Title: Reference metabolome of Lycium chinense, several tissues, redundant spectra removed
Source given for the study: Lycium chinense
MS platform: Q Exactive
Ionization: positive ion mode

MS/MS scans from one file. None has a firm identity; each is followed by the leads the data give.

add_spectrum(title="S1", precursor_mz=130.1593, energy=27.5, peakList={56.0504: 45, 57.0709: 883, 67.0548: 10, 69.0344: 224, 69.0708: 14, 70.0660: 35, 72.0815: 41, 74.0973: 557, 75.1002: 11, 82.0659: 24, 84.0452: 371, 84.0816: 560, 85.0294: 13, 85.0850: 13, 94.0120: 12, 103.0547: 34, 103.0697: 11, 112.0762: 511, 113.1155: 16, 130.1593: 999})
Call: Ion formula C8H20N+; adduct and structure open.

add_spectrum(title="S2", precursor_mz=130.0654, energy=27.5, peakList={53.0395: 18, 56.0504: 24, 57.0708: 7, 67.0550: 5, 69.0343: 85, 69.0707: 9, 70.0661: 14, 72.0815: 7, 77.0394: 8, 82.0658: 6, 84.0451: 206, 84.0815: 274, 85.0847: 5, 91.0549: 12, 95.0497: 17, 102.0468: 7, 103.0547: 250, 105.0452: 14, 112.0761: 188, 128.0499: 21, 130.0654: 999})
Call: Best ion formula, uncertain: C9H8N+. This spectrum alone may not be enough to confirm it.

add_spectrum(title="S3", precursor_mz=127.0756, energy=27.5, peakList={53.0395: (111, "C4H5+"), 55.0187: (70, "C3H3O+"), 55.0551: 37, 57.0344: (47, "C3H5O+"), 59.0500: 18, 65.0395: 12, 66.0472: 10, 67.0552: 28, 69.0343: (40, "C4H5O+"), 71.0500: (82, "C4H7O+"), 79.0550: (399, "C6H7+"), 81.0342: (163, "C5H5O+"), 81.0706: (999, "C6H9+"), 82.0658: 41, 82.0739: 11, 83.0499: 26, 84.0815: 18, 85.0290: 16, 85.0655: (86, "C5H9O+"), 99.0446: (44, "C5H7O2+"), 100.0764: 11, 109.0289: 189, 109.0652: (413, "C7H9O+"), 127.0756: (129, "C7H11O2+ precursor")})
Call: Likely formula C7H10O2 ([M+H]+, ion C7H11O2+).
Candidates for C7H10O2 [M+H]+, with the chance of each: 2-oxohept-3-enal, CCCC=CC(=O)C=O (0.08) | 5-propylfuran-3-one, CCCC1=CC(=O)CO1 (0.06) | 2-propylbut-2-enedial, CCCC(C=O)=CC=O (0.04) | 4-oxohept-2-enal, CCCC(=O)C=CC=O (0.04) | something else (0.78)

add_spectrum(title="S4", precursor_mz=125.0964, energy=27.5, peakList={53.0394: (80, "C4H5+"), 55.0188: (121, "C3H3O+"), 55.0552: (445, "C4H7+"), 57.0343: (61, "C3H5O+"), 59.0500: (39, "C3H7O+"), 65.0394: (78, "C5H5+"), 67.0550: (59, "C5H7+"), 68.0501: 43, 69.0343: (323, "C4H5O+"), 69.0456: 46, 69.0706: (106, "C5H9+"), 70.0658: 27, 71.0135: 79, 79.0550: (653, "C6H7+"), 80.0502: 84, 81.0343: (35, "C5H5O+"), 81.0706: (318, "C6H9+"), 82.0658: 86, 83.0499: (797, "C5H7O+"), 83.0736: 45, 84.0816: 55, 91.0549: (372, "C7H7+"), 95.0496: (70, "C6H7O+"), 95.0861: (41, "C7H11+"), 97.0290: 685, 97.0655: (164, "C6H9O+"), 102.0223: 84, 105.0704: 199, 107.0495: 44, 107.0860: (830, "C8H11+"), 108.0447: 98, 109.0653: (76, "C7H9O+"), 110.0727: 27, 119.0608: 48, 120.0330: 33, 125.0964: (999, "C8H13O+ precursor")})
Call: Likely formula C8H12O ([M+H]+, ion C8H13O+).

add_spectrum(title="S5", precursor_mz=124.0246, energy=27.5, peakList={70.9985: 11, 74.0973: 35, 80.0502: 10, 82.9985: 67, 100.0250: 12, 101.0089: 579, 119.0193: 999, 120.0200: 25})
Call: Likely magnesium adduct ion: MgC4H6NO2+.

add_spectrum(title="S6", precursor_mz=123.1171, energy=27.5, peakList={53.0395: (148, "C4H5+"), 55.0186: 24, 55.0551: (104, "C4H7+"), 57.0707: (46, "C4H9+"), 65.0393: 38, 67.0551: (434, "C5H7+"), 68.0500: 24, 69.0708: 24, 77.0393: 20, 78.0346: 94, 79.0550: (223, "C6H7+"), 80.0502: 660, 81.0342: 20, 81.0455: 15, 81.0706: (999, "C6H9+"), 82.0145: 113, 82.0657: 11, 91.0549: 23, 93.0705: (78, "C7H9+"), 95.0498: 561, 95.0861: (348, "C7H11+"), 96.0450: 319, 96.0815: 13, 96.0895: 13, 100.0249: 310, 101.0085: 20, 105.0453: 55, 105.0705: 47, 106.0294: 38, 108.0574: 78, 108.0943: 12, 112.0400: 48, 118.0354: 132, 119.0194: 71, 121.1017: 15, 123.1170: (245, "C9H15+ precursor")})
Call: Best ion formula, uncertain: C9H15+. This spectrum alone may not be enough to confirm it.

add_spectrum(title="S7", precursor_mz=123.0556, energy=27.5, peakList={53.0395: 16, 58.0660: 8, 67.0549: 9, 74.0973: 56, 77.0395: 5, 78.0347: (147, "C5H4N+"), 80.0503: (409, "C5H6N+"), 81.0341: 8, 82.0146: 57, 82.9984: 17, 85.0288: 6, 95.0498: 17, 96.0450: (125, "C5H6NO+"), 100.0249: 123, 101.0090: 133, 106.0293: (212, "C6H4NO+"), 118.0353: 34, 119.0193: 297, 123.0557: (999, "C6H7N2O+ precursor")})
Call: Likely Nicotinamide, NC(=O)c1cccnc1 (C6H6N2O, [M+H]+).
Candidates for C6H6N2O [M+H]+, with the chance of each: Nicotinamide, NC(=O)c1cccnc1 (0.87) | 4H-pyridine-4-carboxamide, NC(=O)C1C=C=NC=C1 (0.05) | something else (0.08)

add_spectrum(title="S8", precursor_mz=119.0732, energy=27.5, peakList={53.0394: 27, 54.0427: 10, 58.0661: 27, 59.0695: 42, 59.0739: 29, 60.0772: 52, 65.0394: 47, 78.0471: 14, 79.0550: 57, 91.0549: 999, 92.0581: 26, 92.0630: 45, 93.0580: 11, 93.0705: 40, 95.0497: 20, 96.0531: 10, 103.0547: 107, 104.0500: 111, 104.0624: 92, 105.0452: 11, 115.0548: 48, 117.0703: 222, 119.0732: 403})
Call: Low-mass fragments fit 104.0500 C7H6N+, 103.0547 C8H7+, 91.0549 C7H7+, 79.0550 C6H7+. No formula scored well. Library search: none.

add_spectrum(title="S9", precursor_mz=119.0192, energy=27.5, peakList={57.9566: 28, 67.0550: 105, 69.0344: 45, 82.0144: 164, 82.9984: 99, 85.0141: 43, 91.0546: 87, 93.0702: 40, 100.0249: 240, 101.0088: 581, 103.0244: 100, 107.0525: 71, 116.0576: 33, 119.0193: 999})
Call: Likely magnesium adduct ion: MgC2H7O4+.

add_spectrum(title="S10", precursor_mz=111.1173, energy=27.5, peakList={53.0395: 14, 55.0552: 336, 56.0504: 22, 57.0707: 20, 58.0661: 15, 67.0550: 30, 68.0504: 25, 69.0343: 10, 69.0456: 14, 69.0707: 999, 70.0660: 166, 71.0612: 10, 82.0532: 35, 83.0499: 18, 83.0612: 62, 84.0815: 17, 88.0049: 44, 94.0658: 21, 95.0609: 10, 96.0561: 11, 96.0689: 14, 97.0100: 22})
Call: Losses from the precursor: C3H6 to 69.0707, C4H8 to 55.0552. No formula scored well. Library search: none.

add_spectrum(title="S11", precursor_mz=111.0445, energy=27.5, peakList={53.0395: (36, "C4H5+"), 55.0188: (34, "C3H3O+"), 55.0551: (509, "C4H7+"), 56.0503: 6, 56.0584: 6, 57.9356: 9, 65.0394: (64, "C5H5+"), 67.0551: 14, 68.0502: 23, 69.0343: (24, "C4H5O+"), 69.0707: 95, 70.0658: 13, 70.9426: 9, 78.9996: 13, 82.0533: 27, 83.0499: (329, "C5H7O+"), 83.0608: 47, 85.0291: 9, 88.0049: 192, 89.0025: 9, 91.0548: 19, 93.0339: 11, 93.0705: 18, 95.0610: 209, 97.0100: 85, 98.0076: 9, 106.0153: 7, 111.0445: (999, "C6H7O2+ precursor")})
Call: Likely formula C6H6O2 ([M+H]+, ion C6H7O2+).
Candidates for C6H6O2 [M+H]+, with the chance of each: 5-Methylfurfural, Cc1ccc(C=O)o1 (0.27) | Hydroquinone, Oc1ccc(O)cc1 (0.07) | 2H-pyran-4-carbaldehyde, O=CC1=CCOC=C1 (0.03) | something else (0.63)

add_spectrum(title="S12", precursor_mz=110.0717, energy=27.5, peakList={55.0186: 18, 55.0551: (29, "C4H7+"), 56.0503: (13, "C3H6N+"), 65.0393: 32, 66.0346: (15, "C4H4N+"), 66.0425: 10, 67.0298: (15, "C3H3N2+"), 67.0424: 38, 67.0550: 33, 68.0503: (177, "C4H6N+"), 68.0584: 46, 69.0456: (235, "C3H5N2+"), 69.9389: 40, 70.0658: (44, "C4H8N+"), 80.0504: 23, 80.9401: 10, 81.0705: 10, 82.0659: 110, 82.0736: 23, 83.0499: 21, 83.0611: (85, "C4H7N2+"), 91.0547: 10, 92.0502: 21, 93.0453: (54, "C5H5N2+"), 95.0370: 14, 110.0716: (999, "C5H8N3+ precursor")})
Call: Best ion formula, uncertain: C5H8N3+. This spectrum alone may not be enough to confirm it.

add_spectrum(title="S13", precursor_mz=1098.6942, energy=27.5, peakList={79.0549: (340, "C6H7+"), 81.0706: (999, "C6H9+"), 85.0291: (521, "C4H5O2+"), 91.0548: (413, "C7H7+"), 93.0705: (711, "C7H9+"), 95.0861: (940, "C7H11+"), 97.0290: (148, "C5H5O2+"), 105.0704: (767, "C8H9+"), 107.0860: (867, "C8H11+"), 109.1016: (730, "C8H13+"), 119.0858: (764, "C9H11+"), 121.1015: (738, "C9H13+"), 123.1171: (281, "C9H15+"), 127.0393: (146, "C6H7O3+"), 131.0857: (198, "C10H11+"), 133.1014: (424, "C10H13+"), 135.1170: (402, "C10H15+"), 145.0497: (252, "C6H9O4+"), 145.1013: (311, "C11H13+"), 147.1170: (389, "C11H15+"), 149.1326: (455, "C11H17+"), 159.1170: (420, "C12H15+"), 161.1327: (448, "C12H17+"), 163.0603: (116, "C6H11O5+"), 163.1483: (359, "C12H19+"), 173.1326: (206, "C13H17+"), 175.1483: (295, "C13H19+"), 177.1640: (200, "C13H21+"), 187.1483: (139, "C14H19+"), 189.1640: (192, "C14H21+"), 201.1639: (252, "C15H21+"), 203.1797: (159, "C15H23+"), 215.1797: (419, "C16H23+"), 231.2106: (99, "C17H27+"), 271.2421: (899, "C20H31+"), 289.2527: (121, "C20H33O+")})
Call: Best ion formula, uncertain: C58H100NO18+.

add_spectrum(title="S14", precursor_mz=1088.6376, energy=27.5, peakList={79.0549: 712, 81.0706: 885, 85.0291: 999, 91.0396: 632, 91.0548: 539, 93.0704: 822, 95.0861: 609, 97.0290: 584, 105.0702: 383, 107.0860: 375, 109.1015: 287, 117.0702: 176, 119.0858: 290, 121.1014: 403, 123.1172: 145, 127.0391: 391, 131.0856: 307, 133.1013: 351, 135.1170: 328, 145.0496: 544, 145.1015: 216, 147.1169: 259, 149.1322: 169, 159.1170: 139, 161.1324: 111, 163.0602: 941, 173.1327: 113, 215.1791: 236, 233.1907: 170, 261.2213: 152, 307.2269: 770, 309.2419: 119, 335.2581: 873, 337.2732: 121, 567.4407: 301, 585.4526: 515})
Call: Low-mass fragments fit 173.1327 C13H17+, 161.1324 C12H17+, 159.1170 C12H15+, 147.1169 C11H15+, 145.1015 C11H13+, 135.1170 C10H15+, 133.1013 C10H13+, 131.0856 C10H11+, 127.0391 C6H7O3+, 123.1172 C9H15+, 121.1014 C9H13+, 119.0858 C9H11+, 117.0702 C9H9+, 109.1015 C8H13+, 107.0860 C8H11+, 105.0702 C8H9+, 97.0290 C5H5O2+, 95.0861 C7H11+, 93.0704 C7H9+, 91.0548 C7H7+, 91.0396 C3H7O3+, 85.0291 C4H5O2+, 81.0706 C6H9+, 79.0549 C6H7+. No formula scored well. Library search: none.

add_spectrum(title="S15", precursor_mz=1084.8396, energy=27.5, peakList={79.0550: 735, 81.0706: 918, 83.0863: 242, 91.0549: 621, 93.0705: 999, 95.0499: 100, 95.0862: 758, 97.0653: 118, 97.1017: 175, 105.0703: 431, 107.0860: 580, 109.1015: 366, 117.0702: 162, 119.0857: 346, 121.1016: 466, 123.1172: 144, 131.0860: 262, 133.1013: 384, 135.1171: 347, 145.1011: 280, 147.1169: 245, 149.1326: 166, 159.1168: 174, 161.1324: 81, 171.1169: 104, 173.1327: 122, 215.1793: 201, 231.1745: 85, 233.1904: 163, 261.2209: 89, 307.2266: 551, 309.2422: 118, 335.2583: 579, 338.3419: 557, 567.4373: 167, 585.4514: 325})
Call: Low-mass fragments fit 173.1327 C13H17+, 171.1169 C13H15+, 159.1168 C12H15+, 149.1326 C11H17+, 147.1169 C11H15+, 145.1011 C11H13+, 135.1171 C10H15+, 133.1013 C10H13+, 131.0860 C10H11+, 123.1172 C9H15+, 121.1016 C9H13+, 119.0857 C9H11+, 117.0702 C9H9+, 109.1015 C8H13+, 107.0860 C8H11+, 105.0703 C8H9+, 97.1017 C7H13+, 97.0653 C6H9O+, 95.0862 C7H11+, 95.0499 C6H7O+, 93.0705 C7H9+, 91.0549 C7H7+, 83.0863 C6H11+, 81.0706 C6H9+, 79.0550 C6H7+. No formula scored well. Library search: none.

add_spectrum(title="S16", precursor_mz=1073.6056, energy=27.5, peakList={79.0550: (404, "C6H7+"), 81.0343: (307, "C5H5O+"), 81.0706: (999, "C6H9+"), 85.0291: (363, "C4H5O2+"), 87.0082: (182, "C3H3O3+"), 91.0549: (461, "C7H7+"), 93.0705: (774, "C7H9+"), 95.0861: (937, "C7H11+"), 97.0290: (567, "C5H5O2+"), 105.0704: (681, "C8H9+"), 107.0860: (921, "C8H11+"), 109.1016: (773, "C8H13+"), 119.0859: (600, "C9H11+"), 121.1015: (556, "C9H13+"), 123.1172: (313, "C9H15+"), 127.0393: (397, "C6H7O3+"), 131.0856: (200, "C10H11+"), 133.1013: (472, "C10H13+"), 135.1171: (424, "C10H15+"), 145.1015: (368, "C11H13+"), 147.1171: (379, "C11H15+"), 149.1328: (359, "C11H17+"), 157.1012: (210, "C12H13+"), 159.1171: (404, "C12H15+"), 161.1328: (325, "C12H17+"), 163.1485: (203, "C12H19+"), 171.1170: (190, "C13H15+"), 173.1327: (273, "C13H17+"), 175.1484: (255, "C13H19+"), 187.1485: (211, "C14H19+"), 201.1641: (192, "C15H21+"), 213.1637: (181, "C16H21+"), 215.1794: (198, "C16H23+"), 541.4775: 418, 559.4878: 340, 807.5427: (201, "C49H75O9+")})
Call: Best ion formula, uncertain: C58H89O18+.
